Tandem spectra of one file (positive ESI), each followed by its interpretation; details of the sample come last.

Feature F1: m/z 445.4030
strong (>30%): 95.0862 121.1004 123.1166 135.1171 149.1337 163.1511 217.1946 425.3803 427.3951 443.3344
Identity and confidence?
Ion formula C30H53O2+; adduct and structure open. Retention time: 519 s.

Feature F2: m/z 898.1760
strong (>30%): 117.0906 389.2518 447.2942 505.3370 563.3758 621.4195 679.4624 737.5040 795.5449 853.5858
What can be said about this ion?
Unassigned. Retention time: 563 s.

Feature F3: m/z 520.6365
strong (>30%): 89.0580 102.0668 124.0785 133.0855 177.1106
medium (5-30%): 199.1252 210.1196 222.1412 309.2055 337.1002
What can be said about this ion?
Unknown. Retention time: 221 s.

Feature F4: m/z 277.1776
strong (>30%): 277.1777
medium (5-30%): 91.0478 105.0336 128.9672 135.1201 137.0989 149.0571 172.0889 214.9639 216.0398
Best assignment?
Tentative composition C15H26NaO3+. Retention time: 227 s.

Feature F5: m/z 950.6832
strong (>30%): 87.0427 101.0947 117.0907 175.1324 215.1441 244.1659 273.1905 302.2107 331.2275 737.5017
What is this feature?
No confident match or formula. Retention time: 591 s.

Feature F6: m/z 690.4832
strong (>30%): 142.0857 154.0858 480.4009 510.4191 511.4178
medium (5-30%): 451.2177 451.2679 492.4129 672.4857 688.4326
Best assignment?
Losses from the precursor: C6H12O6 to 510.4191. Retention time: 422 s.

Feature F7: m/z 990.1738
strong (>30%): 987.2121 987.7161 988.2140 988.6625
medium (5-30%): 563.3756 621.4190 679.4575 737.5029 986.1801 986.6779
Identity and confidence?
No annotation. Retention time: 607 s.

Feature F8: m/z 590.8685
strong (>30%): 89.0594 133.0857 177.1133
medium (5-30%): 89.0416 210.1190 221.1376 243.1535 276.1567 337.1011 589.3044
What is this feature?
By mass alone: 89.0594 C4H9O2+. Retention time: 206 s.

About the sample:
Organism: Homo sapiens
MS platform: maXis
Material: feces
Project: Danone fermentation study
